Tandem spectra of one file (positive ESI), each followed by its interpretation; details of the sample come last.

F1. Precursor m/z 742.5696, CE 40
[68.8808,22]
[80.9478,61]
[89.0597,77] = C4H9O2+
[95.0855,37]
[113.9266,31]
[178.2258,36]
[190.0675,34]
[244.7262,34]
[310.2813,37]
[311.2949,999] = C20H39O2+
[320.0968,27]
[450.8916,37]
[478.2483,31]
[532.4112,33]
Call: Likely formula C38H76O12 ([M+NH4]+, ion C38H80NO12+). A better scan would help confirm this. Confidence 0.90.
Structure candidates for C38H76O12 [M+NH4]+, most likely first: CCCCCCCCCCCCCCCCCC(=O)OCCOCCOCCOCCOCCOCCOCCOCCOCCOCCO 0.46; none of these 0.54

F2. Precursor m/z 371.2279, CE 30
[80.9477,34]
[82.9449,28]
[87.0443,25]
[89.0599,999] = C4H9O2+
[90.9766,49]
[107.9669,31]
[130.0863,62]
[133.0861,376] = C6H13O3+
[142.0605,25]
[173.0781,41]
[177.1127,31]
[184.8893,114]
[193.0447,44]
[199.1930,26]
[221.0565,170]
[228.9982,117]
[239.0676,152]
[244.9718,28]
[267.8047,26]
[300.2126,27]
[320.2181,25]
[347.1074,25]
[353.1353,120]
Call: Tentatively Octaethylene glycol, OCCOCCOCCOCCOCCOCCOCCOCCO (C16H34O9, [M+H]+). Confidence 0.68.
Structure candidates for C16H34O9 [M+H]+, most likely first: Octaethylene glycol, OCCOCCOCCOCCOCCOCCOCCOCCO 0.68; none of these 0.32

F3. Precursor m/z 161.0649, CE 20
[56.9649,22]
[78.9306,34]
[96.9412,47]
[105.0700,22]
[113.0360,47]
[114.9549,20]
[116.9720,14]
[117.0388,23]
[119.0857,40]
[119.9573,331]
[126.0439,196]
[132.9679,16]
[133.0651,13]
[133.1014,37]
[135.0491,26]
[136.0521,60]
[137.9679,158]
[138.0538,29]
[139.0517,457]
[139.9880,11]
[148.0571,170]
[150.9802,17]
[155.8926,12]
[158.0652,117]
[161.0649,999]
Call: Formula: undetermined. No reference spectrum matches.

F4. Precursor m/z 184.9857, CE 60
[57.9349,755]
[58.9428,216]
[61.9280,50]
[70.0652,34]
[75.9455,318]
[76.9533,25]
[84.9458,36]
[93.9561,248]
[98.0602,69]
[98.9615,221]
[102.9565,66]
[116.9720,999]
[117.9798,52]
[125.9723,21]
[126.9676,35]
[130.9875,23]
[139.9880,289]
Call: Likely inorganic or metal-containing ion. Confidence 0.80.

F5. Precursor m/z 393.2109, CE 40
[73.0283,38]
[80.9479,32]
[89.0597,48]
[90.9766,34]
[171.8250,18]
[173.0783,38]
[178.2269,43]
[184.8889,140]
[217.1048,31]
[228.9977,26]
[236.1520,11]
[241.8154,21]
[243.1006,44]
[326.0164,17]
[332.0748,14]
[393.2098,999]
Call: Likely formula C16H34O9 ([M+Na]+, ion C16H34NaO9+).

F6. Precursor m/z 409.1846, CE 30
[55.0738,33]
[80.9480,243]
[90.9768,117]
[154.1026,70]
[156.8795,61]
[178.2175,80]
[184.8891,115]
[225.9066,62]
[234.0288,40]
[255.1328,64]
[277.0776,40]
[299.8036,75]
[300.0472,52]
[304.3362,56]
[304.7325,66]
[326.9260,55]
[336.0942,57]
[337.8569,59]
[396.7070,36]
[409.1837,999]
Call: Tentative composition C16H34KO9+. Another ion of the same compound would help confirm this.

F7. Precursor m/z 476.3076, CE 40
[63.9562,66]
[68.0126,50]
[73.0776,69]
[80.9481,128]
[87.0440,76] = C4H7O2+
[88.8743,65]
[89.0600,999] = C4H9O2+
[90.9767,77]
[97.0340,47]
[120.1553,52]
[132.8345,63]
[133.0864,333] = C6H13O3+
[144.9858,60]
[158.8936,63]
[174.9070,59]
[184.8898,69]
[248.0738,59]
[411.8923,63]
[438.3486,68]
[447.7894,64]
[473.1900,59]
Call: Likely decaethylene glycol, OCCOCCOCCOCCOCCOCCOCCOCCOCCOCCO (C20H42O11, [M+NH4]+). Class: Organooxygen compounds. Confidence 0.83.
Structure candidates for C20H42O11 [M+NH4]+, most likely first: decaethylene glycol, OCCOCCOCCOCCOCCOCCOCCOCCOCCOCCO 0.83; none of these 0.17

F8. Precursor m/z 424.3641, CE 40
[57.0701,305] = C4H9+
[65.9497,43]
[71.0858,267] = C5H11+
[73.0650,58] = C4H9O+
[80.9479,133]
[82.9450,47]
[85.1014,181] = C6H13+
[89.0600,999]
[90.9768,62]
[97.1013,46] = C7H13+
[103.0821,34]
[118.0926,33]
[133.0864,264]
[148.8996,35]
[177.8266,35]
[208.9693,35]
[212.9211,32]
[258.9111,39]
[298.1974,31]
[300.8889,30]
[304.1392,36]
Call: Tentatively Laureth-5, CCCCCCCCCCCCOCCOCCOCCOCCOCCO or a related isomer (C22H46O6, [M+NH4]+). Class: Organooxygen compounds. Confidence 0.65.
Structure candidates for C22H46O6 [M+NH4]+, most likely first: Laureth-5, CCCCCCCCCCCCOCCOCCOCCOCCOCCO 0.65; CCCCCC(C)CCCCCOCCOCCOCCOCCOCCO 0.07; CCCCCCCCC(C)CCOCCOCCOCCOCCOCCO 0.06; CCCCCCC(C)CCCCOCCOCCOCCOCCOCCO 0.03; none of these 0.19

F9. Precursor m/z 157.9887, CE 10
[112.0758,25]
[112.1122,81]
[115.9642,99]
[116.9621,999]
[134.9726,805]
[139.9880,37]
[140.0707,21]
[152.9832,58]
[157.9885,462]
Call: Likely inorganic or metal-containing ion. Confidence 0.80.

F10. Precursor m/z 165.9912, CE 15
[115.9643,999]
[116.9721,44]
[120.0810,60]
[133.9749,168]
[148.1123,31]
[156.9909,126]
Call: Likely inorganic or metal-containing ion. Confidence 0.80.

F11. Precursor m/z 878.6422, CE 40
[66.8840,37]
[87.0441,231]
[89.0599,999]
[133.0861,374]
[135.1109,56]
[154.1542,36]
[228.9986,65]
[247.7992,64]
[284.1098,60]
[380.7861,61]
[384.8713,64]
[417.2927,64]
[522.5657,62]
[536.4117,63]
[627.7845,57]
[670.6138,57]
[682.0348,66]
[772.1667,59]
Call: Fragments with one fitting formula: 133.0861 C6H13O3+, 89.0599 C4H9O2+, 87.0441 C4H7O2+. Formula: undetermined. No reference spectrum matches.

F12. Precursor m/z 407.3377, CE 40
[52.0051,50]
[57.0702,482] = C4H9+
[62.8867,30]
[64.9943,26]
[71.0858,275] = C5H11+
[80.9479,156]
[85.1012,195] = C6H13+
[89.0600,999]
[90.9769,59]
[92.9887,31]
[133.0860,92]
[136.0483,54]
[162.9899,53]
[178.2262,57]
[184.8893,54]
[202.9731,46]
[211.0647,48]
[220.1473,53]
[236.7782,50]
[290.2580,49]
[314.8051,75]
[332.8163,180]
[333.8152,85]
[375.3636,54]
Call: Likely formula C22H46O6 ([M+H]+, ion C22H47O6+). Class: Organooxygen compounds. A better scan would help confirm this. Confidence 0.92.
Structure candidates for C22H46O6 [M+H]+, most likely first: Laureth-5, CCCCCCCCCCCCOCCOCCOCCOCCOCCO 0.18; none of these 0.82

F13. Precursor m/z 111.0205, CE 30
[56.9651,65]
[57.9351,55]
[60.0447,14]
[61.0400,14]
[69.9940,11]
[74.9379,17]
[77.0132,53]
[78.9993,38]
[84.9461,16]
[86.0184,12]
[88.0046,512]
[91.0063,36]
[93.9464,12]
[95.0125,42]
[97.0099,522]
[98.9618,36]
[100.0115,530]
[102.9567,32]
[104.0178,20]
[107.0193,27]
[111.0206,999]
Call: Likely inorganic or metal-containing ion. A better scan would help confirm this. Confidence 0.78.

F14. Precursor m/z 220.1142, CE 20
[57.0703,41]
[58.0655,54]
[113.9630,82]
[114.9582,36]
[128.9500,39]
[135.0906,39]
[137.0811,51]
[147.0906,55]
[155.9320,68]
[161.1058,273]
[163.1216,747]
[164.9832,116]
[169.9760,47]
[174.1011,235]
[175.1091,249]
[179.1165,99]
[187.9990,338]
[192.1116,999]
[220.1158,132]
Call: Fragments with one fitting formula: 137.0811 C5H13O4+, 58.0655 C3H8N+. Formula: undetermined. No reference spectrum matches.

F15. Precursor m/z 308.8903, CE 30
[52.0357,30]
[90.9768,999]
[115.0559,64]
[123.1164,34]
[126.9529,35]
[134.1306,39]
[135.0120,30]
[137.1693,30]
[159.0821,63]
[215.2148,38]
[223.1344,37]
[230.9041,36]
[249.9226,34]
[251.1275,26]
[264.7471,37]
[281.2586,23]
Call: Likely inorganic or metal-containing ion. A better scan would help confirm this. Confidence 0.78.

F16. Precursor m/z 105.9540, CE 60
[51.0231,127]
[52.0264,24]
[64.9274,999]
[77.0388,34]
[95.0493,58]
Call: Formula: undetermined. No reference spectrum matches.

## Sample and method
Source given for the study: Homo sapiens
Title: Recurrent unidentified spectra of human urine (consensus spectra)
